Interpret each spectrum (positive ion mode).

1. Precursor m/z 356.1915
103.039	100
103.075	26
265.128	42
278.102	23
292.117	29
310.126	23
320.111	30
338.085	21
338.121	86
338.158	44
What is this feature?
Ion C14H30NO9+, likely [M+NH4]+ of C14H26O9; structure open. RT 2.7 min.

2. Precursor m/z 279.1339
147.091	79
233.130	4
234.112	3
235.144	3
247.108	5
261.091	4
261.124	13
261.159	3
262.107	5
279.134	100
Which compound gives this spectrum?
Tentatively alpha-ribazole, Cc1cc2ncn(C3OC(CO)C(O)C3O)c2cc1C or a related isomer (C14H18N2O4, [M+H]+). RT 2.8 min.
Annotated peaks: 279.134 C14H19N2O4+ precursor; 262.107 C14H16NO4+ (NH3 lost); 261.124 C14H17N2O3+ (H2O lost); 247.108 C13H15N2O3+ (CH4O lost); 235.144 C13H19N2O2+ (CO2 lost); 234.112 C13H16NO3+ (CH3NO lost); 147.091 C9H11N2+
Chance of each structure for C14H18N2O4 [M+H]+: alpha-ribazole, Cc1cc2ncn(C3OC(CO)C(O)C3O)c2cc1C: 47%; none of these: 53%

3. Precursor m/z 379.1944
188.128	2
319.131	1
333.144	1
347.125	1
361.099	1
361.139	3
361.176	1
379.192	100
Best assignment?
The ion is C15H32NaO9+. This ion alone may not settle the call. RT 2.7 min.

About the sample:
Source given for the study: environmental samples
MS platform: LTQ Orbitrap Elite
Material: seawater or river water
Extract: PPL solid-phase extraction
Latitude and longitude as deposited: 32.58 N, 117.13 W
Method: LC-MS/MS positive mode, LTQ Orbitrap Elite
Site: Imperial Beach
Setting: surf zone
Study: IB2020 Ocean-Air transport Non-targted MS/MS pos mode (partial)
